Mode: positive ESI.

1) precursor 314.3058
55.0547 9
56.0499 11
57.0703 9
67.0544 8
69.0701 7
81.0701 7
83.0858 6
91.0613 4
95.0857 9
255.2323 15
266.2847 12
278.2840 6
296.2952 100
Likely the lipid SPB 19:1;O2 (C19H39NO2, [M+H]+). Retention 6.9 min.
Peak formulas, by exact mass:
- 55.0547 C4H7+
- 56.0499 C3H6N+
- 57.0703 C4H9+
- 67.0544 C5H7+
- 69.0701 C5H9+
- 81.0701 C6H9+
- 83.0858 C6H11+
- 95.0857 C7H11+
- 255.2323 C16H31O2+
- 266.2847 C18H36N+
- 278.2840 C19H36N+
- 296.2952 C19H38NO+

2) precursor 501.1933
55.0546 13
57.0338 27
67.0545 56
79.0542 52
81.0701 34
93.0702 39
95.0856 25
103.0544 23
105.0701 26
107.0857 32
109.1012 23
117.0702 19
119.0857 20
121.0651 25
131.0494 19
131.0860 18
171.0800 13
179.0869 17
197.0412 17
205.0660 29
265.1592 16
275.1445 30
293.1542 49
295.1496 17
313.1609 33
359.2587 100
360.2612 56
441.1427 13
Ion formula C25H32F3O5S+; adduct and structure open. Class: Steroids and steroid derivatives. Retention 6.9 min.
Peak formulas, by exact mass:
- 55.0546 C4H7+
- 57.0338 C3H5O+
- 67.0545 C5H7+
- 79.0542 C6H7+
- 81.0701 C6H9+
- 93.0702 C7H9+
- 95.0856 C7H11+
- 103.0544 C8H7+
- 105.0701 C8H9+
- 107.0857 C8H11+
- 109.1012 C8H13+
- 117.0702 C9H9+
- 119.0857 C9H11+
- 121.0651 C8H9O+
- 131.0494 C9H7O+
- 171.0800 C12H11O+

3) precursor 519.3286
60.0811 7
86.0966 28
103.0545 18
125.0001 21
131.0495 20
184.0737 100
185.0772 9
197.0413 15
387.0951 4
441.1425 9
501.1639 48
Fragments with one fitting formula: 103.0545 C8H7+, 86.0966 C5H12N+, 60.0811 C3H10N+. Formula: undetermined. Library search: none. Retention 6.9 min.

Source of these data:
Organism or sample type: Homo sapiens
Mass spectrometer: Q Exactive
This injection: clinical group: cystic fibrosis; treatment: before Trikafta
Project: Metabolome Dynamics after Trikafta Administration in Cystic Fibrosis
